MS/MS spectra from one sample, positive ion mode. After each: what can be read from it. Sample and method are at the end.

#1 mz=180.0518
57.0707/2%
110.0353/1% = C4H4N3O+ (C2H2N2O lost)
129.0259/1%
137.0824/2%
152.0568/10% = C5H6N5O+ (CO lost)
153.0409/1% = C5H5N4O2+ (HCN lost)
153.0647/4%
163.0252/4%
180.0517/100% = C6H6N5O2+ (precursor)
ID: Tentatively Isoxanthopterin, N=c1nc(O)c2ncc(O)nc2[nH]1 (C6H5N5O2, [M+H]+). Likely class: Pteridines and derivatives.
Possible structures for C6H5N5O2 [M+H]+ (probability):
Isoxanthopterin, N=c1nc(O)c2ncc(O)nc2[nH]1, p=0.55
Xanthopterin, Nc1nc(O)c2[nH]c(=O)cnc2n1, p=0.06
not listed, p=0.39

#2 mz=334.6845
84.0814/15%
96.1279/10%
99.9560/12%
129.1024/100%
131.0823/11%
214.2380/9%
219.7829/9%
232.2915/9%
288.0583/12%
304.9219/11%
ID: Small ions: 131.0823 C5H11N2O2+, 129.1024 C6H13N2O+, 84.0814 C5H10N+.

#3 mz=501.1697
138.0554/5% = C7H8NO2+
208.0586/7% = C8H11NNaO4+
223.0562/15% = C6H11N2O7+
226.0687/54% = C8H13NNaO5+
244.0800/16% = C8H15NNaO6+
298.0897/51% = C11H17NNaO7+
351.1164/5% = C14H20N2NaO7+ (C5H10O5 lost)
411.1366/5%
429.1480/100% = C16H26N2NaO10+ (C3H4O2 lost)
430.1511/4%
501.1696/82%
ID: Likely (NAG)(anNAM)-None, CC(=O)NC1C(OC2C3COC(O3)C(NC(C)=O)C2OC(C)C(=O)O)OC(CO)C(O)C1O (C19H30N2O12, [M+Na]+).
Possible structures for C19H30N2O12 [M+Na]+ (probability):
(NAG)(anNAM)-None, CC(=O)NC1C(OC2C3COC(O3)C(NC(C)=O)C2OC(C)C(=O)O)OC(CO)C(O)C1O, p=0.76
not listed, p=0.24

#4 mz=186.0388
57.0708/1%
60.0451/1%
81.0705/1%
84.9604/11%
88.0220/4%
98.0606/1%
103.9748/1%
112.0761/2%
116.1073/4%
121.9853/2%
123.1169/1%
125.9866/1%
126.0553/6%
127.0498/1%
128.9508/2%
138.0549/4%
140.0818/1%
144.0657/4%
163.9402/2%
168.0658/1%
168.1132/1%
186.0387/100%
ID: Small ions: 126.0553 C6H8NO2+, 98.0606 C5H8NO+, 60.0451 C2H6NO+.

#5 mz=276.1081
84.0453/9% = C4H6NO+ (C7H12O6 lost)
98.0608/10% = C5H8NO+ (C6H10O6 lost)
126.0552/17% = C6H8NO2+ (C5H10O5 lost)
138.0551/100% = C7H8NO2+ (C4H10O5 lost)
144.0657/26% = C6H10NO3+ (C5H8O4 lost)
164.9210/5%
168.0661/9% = C8H10NO3+ (C3H8O4 lost)
259.1154/27%
ID: Likely N-Acetylmuramic Acid, CC(=O)NC1C(O)OC(CO)C(O)C1OC(C)C(=O)O (C11H19NO8, [M+H-H2O]+). Likely class: Organooxygen compounds.
Possible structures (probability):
N-Acetylmuramic Acid, CC(=O)NC1C(O)OC(CO)C(O)C1OC(C)C(=O)O as [M+H-H2O]+, p=0.74
CC(O)=NC1C2OCC(O2)C(O)C1OC(C)C(=O)O as [M+H]+, p=0.13
not listed, p=0.13

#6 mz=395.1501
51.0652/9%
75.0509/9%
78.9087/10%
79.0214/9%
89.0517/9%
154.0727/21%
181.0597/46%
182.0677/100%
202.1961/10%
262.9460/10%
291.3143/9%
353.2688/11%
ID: Unassigned.

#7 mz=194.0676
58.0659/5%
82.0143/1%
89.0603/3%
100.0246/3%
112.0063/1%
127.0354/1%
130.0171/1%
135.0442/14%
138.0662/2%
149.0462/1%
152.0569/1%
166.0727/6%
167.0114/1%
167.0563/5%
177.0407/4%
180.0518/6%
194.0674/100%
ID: Mass differences fit NH3 to 177.0407, HCN to 167.0563, CO to 166.0727. Small ions: 166.0727 C6H8N5O+, 138.0662 C6H8N3O+, 89.0603 C4H9O2+.

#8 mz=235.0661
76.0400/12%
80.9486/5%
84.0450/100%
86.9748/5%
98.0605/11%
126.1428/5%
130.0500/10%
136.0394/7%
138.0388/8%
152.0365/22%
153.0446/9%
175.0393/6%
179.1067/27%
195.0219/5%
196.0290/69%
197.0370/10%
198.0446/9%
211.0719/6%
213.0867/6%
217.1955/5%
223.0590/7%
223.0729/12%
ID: Small ions: 76.0400 C2H6NO2+.

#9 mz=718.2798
180.0880/9%
194.1038/11%
220.2331/5%
313.1406/100% = C14H21N2O6+
331.1509/7% = C14H23N2O7+
ID: Tentatively 5-methyltetrahydropteroyltri-glutamic acid, CN1c2c(nc(N)[nH]c2=O)NCC1CNc1ccc(C(=O)NC(CCC(=O)NC(CCC(=O)NC(CCC(=O)O)C(=O)O)C(=O)O)C(=O)O)cc1 (C30H39N9O12, [M+H]+). Likely class: Carboxylic acids and derivatives.
Possible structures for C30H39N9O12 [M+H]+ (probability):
5-methyltetrahydropteroyltri-glutamic acid, CN1c2c(nc(N)[nH]c2=O)NCC1CNc1ccc(C(=O)NC(CCC(=O)NC(CCC(=O)NC(CCC(=O)O)C(=O)O)C(=O)O)C(=O)O)cc1, p=0.60
not listed, p=0.40

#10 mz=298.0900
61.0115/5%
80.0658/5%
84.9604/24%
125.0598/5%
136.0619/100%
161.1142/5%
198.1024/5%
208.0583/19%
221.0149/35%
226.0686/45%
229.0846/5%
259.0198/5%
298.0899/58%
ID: Composition C11H17NNaO7+; not identified further. Another ion of the same compound would help confirm this.

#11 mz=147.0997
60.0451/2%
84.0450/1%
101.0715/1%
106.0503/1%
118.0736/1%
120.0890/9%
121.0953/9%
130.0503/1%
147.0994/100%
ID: Mass differences fit HCN to 120.0890. Small ions: 101.0715 C4H9N2O+.

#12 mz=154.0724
69.0455/2% = C3H5N2+ (C2H3N3O lost)
72.9379/8%
84.0563/2% = C3H6N3+ (C2H2N2O lost)
86.0356/4%
90.9483/2%
97.0514/3%
102.0225/2%
109.0514/1% = C4H5N4+ (CH3NO lost)
112.0067/1%
112.0509/3% = C4H6N3O+ (CH2N2 lost)
112.9673/1%
113.0462/5%
113.9641/25%
123.0304/1% = C4H3N4O+ (CH5N lost)
126.0777/16%
127.0618/3% = C4H7N4O+ (HCN lost)
130.0172/4%
131.9745/6%
137.0460/9% = C5H5N4O+ (NH3 lost)
154.0725/100% = C5H8N5O+ (precursor)
ID: C5H8N5O+; most likely C5H7N5O as [M+H]+. No structure assigned.
Possible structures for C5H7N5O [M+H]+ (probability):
Hydracarbazine, NNc1ccc(C(N)=O)nn1, p=0.27
Nc1ncnc(N)c1NC=O, p=0.07
(1-amino-4-methyl-5-oxo-4H-imidazol-2-yl)cyanamide, CC1N=C(NC#N)N(N)C1=O, p=0.03
not listed, p=0.63

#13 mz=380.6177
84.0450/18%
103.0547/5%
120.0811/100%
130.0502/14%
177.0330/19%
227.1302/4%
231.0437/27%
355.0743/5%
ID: Small ions: 130.0502 C5H8NO3+, 120.0811 C8H10N+, 103.0547 C8H7+, 84.0450 C4H6NO+.

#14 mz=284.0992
152.0568/100% = C5H6N5O+ (C5H8O4 lost)
ID: C10H14N5O5+; most likely C10H13N5O5 as [M+H]+. No structure assigned.
Possible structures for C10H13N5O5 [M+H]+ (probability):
Guanosine, Nc1nc2c(ncn2C2OC(CO)C(O)C2O)c(=O)[nH]1, p=0.32
Crotonoside, Nc1nc(O)nc2c1ncn2C1OC(CO)C(O)C1O, p=0.06
not listed, p=0.62

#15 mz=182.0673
57.0706/4%
72.9379/6%
75.0268/6%
93.0372/5%
96.0562/27% = C4H6N3+ (C2H2N2O2 lost)
97.9693/6%
99.9804/12%
113.9641/46%
117.9908/36%
121.0512/100% = C5H5N4+ (CH3NO2 lost)
131.9746/9%
136.0013/15% = C4N4O2+•
136.0758/11%
138.0776/66% = C5H8N5+ (CO2 lost)
140.0456/20% = C5H6N3O2+ (CH2N2 lost)
141.9588/11%
149.0994/13%
154.0725/55% = C5H8N5O+ (CO lost)
154.1049/4%
159.9695/5%
182.0676/43% = C6H8N5O2+ (precursor)
ID: Tentative composition C6H8N5O2+. This spectrum alone may not be enough to confirm it.
Possible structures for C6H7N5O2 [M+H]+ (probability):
2-amino-4a,5,7,8-tetrahydropteridine-4,6-dione, NC1=NC(=O)C2NC(=O)CNC2=N1, p=0.19
Nc1nc(=O)c2c(c(=O)[nH]1)NCN2, p=0.18
not listed, p=0.63
